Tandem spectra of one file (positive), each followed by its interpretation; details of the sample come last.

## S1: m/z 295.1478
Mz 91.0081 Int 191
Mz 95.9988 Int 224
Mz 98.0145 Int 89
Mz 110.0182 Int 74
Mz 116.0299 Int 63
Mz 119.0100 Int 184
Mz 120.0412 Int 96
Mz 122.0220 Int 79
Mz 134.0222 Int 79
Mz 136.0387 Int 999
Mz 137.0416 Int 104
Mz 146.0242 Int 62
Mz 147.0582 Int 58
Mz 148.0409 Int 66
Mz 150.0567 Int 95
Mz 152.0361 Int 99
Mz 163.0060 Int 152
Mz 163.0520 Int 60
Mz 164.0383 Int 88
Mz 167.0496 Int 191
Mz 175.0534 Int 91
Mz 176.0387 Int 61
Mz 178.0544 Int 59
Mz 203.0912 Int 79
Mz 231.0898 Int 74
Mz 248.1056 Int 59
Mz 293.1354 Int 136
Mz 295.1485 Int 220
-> Formula candidates: C15H23N2O2S+ (47% of fragment height). RT 2.0 min.

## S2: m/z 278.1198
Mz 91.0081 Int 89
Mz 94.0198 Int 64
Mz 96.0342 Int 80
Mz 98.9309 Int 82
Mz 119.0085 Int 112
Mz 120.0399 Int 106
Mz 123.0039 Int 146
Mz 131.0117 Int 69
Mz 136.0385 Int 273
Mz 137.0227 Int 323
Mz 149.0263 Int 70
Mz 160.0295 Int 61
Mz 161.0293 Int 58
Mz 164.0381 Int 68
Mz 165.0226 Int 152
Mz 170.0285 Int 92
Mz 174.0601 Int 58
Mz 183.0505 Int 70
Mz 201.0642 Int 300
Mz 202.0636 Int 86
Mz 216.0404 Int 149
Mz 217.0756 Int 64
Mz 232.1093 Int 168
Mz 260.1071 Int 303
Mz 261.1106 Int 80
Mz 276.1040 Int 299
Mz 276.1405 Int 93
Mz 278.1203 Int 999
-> Mass differences fit H2O to 260.1071. RT 0.6 min.

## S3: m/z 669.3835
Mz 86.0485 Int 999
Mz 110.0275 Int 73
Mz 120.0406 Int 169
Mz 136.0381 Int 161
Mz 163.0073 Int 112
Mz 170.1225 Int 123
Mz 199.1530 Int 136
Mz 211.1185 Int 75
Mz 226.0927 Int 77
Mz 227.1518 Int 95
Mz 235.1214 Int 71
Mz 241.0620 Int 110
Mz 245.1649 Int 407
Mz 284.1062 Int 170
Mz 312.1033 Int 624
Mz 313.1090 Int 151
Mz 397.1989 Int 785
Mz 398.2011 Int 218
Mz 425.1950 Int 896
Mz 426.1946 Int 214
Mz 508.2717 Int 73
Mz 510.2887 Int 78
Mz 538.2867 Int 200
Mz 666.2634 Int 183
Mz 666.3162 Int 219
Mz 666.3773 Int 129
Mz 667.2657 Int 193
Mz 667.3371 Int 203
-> No confident match or formula. RT 3.6 min.

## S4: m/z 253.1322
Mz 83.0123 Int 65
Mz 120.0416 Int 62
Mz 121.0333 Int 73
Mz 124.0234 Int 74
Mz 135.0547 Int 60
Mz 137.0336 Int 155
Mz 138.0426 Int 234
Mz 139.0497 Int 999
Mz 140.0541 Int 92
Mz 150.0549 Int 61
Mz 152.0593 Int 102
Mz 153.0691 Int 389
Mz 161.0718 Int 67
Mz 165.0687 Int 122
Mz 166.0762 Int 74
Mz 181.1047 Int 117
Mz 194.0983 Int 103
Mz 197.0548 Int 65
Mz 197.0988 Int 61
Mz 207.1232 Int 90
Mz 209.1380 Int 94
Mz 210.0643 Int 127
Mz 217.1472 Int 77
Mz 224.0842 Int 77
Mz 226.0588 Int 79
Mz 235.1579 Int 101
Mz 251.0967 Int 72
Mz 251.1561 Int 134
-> No confident match or formula. RT 3.5 min.

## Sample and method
MS platform: impact HD
Material: ground coffee culture extract
Time: day 0
Extract: 50% methanol in water
Run type: medium control
Project: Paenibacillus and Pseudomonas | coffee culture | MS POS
